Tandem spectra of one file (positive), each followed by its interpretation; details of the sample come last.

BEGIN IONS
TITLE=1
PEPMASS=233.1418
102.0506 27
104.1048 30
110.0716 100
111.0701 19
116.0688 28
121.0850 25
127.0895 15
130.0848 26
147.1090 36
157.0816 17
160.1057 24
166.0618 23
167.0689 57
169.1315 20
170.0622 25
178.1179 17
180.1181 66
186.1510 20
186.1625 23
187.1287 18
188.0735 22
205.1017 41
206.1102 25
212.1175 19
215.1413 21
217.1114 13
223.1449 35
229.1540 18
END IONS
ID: Unknown. RT = 1.3 min

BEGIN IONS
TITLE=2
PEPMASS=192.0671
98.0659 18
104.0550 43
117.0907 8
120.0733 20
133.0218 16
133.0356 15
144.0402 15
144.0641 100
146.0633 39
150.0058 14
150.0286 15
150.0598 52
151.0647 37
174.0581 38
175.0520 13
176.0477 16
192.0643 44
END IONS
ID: C7H14NO3S+; most likely C7H13NO3S as [M+H]+. No structure assigned. Class: Carboxylic acids and derivatives. This scan alone may not settle the call. Confidence 0.85. RT = 1.5 min.
Assigned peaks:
- 174.0581: C7H12NO2S+ (loss of H2O)
- 150.0598: C5H12NO2S+ (loss of C2H2O)
- 146.0633: C6H12NOS+ (loss of CH2O2)
- 144.0641: C6H10NO3+ (loss of CH4S)
- 117.0907: C6H13O2+ (loss of CHNOS)
Candidates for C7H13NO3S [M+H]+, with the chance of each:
- N-acetyl-dl-methionine, CSCCC(NC(C)=O)C(=O)O: 13%
- other: 87%

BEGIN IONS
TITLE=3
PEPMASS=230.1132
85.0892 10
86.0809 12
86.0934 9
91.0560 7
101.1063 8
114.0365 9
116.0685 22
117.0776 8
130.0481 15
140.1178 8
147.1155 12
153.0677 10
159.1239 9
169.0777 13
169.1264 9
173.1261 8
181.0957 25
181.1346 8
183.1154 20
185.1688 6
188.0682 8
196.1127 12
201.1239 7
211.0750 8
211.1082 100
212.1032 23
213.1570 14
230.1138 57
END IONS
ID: Losses from the precursor: H2O to 212.1032. Fragments with one fitting formula: 101.1063 C5H13N2+. RT = 1.5 min

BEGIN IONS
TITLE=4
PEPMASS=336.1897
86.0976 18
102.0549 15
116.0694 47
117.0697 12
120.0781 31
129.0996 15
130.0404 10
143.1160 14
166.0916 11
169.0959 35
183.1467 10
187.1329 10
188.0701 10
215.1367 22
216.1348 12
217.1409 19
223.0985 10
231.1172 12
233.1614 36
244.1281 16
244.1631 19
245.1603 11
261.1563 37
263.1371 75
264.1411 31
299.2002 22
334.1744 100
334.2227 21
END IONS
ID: Best ion formula, uncertain: C15H27N3NaO4+. Another ion of the same compound would help confirm this. Confidence 0.53. RT = 2.2 min.
Assigned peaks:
- 261.1563: C13H22N2NaO2+ (loss of C2H5NO2)
- 245.1603: C13H22N2NaO+ (loss of C2H5NO3)
- 233.1614: C12H22N2NaO+
- 223.0985: C12H15O4+
- 188.0701: C9H11NNaO2+
- 187.1329: C10H19O3+
- 183.1467: C8H20N2NaO+
- 143.1160: C7H15N2O+
- 130.0404: C7H4N3+
- 117.0697: C9H9+
- 116.0694: C5H10NO2+
- 102.0549: C4H8NO2+
- 86.0976: C5H12N+

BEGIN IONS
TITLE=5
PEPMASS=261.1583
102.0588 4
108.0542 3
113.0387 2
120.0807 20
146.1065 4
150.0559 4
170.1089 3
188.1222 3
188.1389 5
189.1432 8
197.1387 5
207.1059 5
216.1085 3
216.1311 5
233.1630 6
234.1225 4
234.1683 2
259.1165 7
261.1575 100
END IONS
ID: Best ion formula, uncertain: C15H21N2O2+. This scan alone may not settle the call. Confidence 0.70. RT = 3.5 min.
Assigned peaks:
- 261.1575: C15H21N2O2+ (precursor)
- 233.1630: C14H21N2O+ (loss of CO)
- 150.0559: C8H8NO2+
- 120.0807: C8H10N+
- 113.0387: C9H5+

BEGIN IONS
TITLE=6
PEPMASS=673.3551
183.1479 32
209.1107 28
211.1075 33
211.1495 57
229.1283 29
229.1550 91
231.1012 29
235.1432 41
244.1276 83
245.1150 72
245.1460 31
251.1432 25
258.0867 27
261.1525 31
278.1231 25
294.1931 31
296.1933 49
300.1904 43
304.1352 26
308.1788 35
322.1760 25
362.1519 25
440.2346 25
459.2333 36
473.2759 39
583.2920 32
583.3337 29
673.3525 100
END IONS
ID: C31H50N6NaO9+; most likely C31H50N6O9 as [M+Na]+. No structure assigned. Another ion of the same compound would help confirm this. Confidence 0.71. RT = 4.0 min

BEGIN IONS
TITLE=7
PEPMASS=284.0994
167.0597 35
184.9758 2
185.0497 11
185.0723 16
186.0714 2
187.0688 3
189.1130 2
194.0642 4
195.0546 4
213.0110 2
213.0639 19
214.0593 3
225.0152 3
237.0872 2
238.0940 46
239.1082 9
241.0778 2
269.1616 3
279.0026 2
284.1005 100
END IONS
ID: C15H14N3O3+; most likely C15H13N3O3 as [M+H]+. No structure assigned. This scan alone may not settle the call. Confidence 0.81. RT = 4.3 min.
Assigned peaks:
- 284.1005: C15H14N3O3+ (precursor)
- 214.0593: C11H8N3O2+ (loss of C4H6O)
- 213.0639: C12H9N2O2+ (loss of C3H5NO)
- 195.0546: C12H7N2O+ (loss of C3H7NO2)
- 185.0723: C11H9N2O+ (loss of C4H5NO2)
- 167.0597: C11H7N2+
Candidates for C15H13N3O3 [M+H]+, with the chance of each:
- 2-(9H-pyrido[3,4-b]indole-3-carbonylamino)propanoic acid, CC(NC(=O)c1cc2c(cn1)[nH]c1ccccc12)C(=O)O: 21%
- CC(NC(=O)c1nccc2c1[nH]c1ccccc12)C(=O)O (in silico): 3%
- other: 76%

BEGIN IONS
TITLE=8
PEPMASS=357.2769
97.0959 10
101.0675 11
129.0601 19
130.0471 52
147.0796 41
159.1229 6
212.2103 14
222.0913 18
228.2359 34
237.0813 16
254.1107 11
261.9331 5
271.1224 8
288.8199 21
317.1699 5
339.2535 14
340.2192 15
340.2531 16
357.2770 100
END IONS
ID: Best ion formula, uncertain: C19H37N2O4+. RT = 5.6 min

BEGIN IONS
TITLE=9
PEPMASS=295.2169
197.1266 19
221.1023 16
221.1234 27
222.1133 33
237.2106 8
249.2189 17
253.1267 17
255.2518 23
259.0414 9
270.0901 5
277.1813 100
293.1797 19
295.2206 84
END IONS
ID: Candidate ion formulas, none certain: C20H27N2+ (29% of fragment height). RT = 5.7 min

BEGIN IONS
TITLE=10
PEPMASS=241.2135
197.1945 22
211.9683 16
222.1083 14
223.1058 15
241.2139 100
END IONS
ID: Best ion formula, uncertain: C15H29O2+. This scan alone may not settle the call. RT = 5.9 min

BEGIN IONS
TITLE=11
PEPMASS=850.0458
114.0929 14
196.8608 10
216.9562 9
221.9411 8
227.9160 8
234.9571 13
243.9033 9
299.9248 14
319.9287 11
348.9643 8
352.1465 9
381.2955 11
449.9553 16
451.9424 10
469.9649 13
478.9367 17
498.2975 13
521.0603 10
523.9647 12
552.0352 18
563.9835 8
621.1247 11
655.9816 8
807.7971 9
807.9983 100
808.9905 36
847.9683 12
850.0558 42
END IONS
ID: Losses from the precursor: C3H6 to 807.9983. Fragments with one fitting formula: 114.0929 C6H12NO+. RT = 7.9 min

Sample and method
Organism or sample type: Staphylococcus lugdunensis
MS platform: maXis
Run details: material: bacterial culture supernatant extract; setting: healthy human skin isolate; medium: Tryptic Soy Broth; extract: methanol
Data set: Staphylococcus healthy skin isolates
Repository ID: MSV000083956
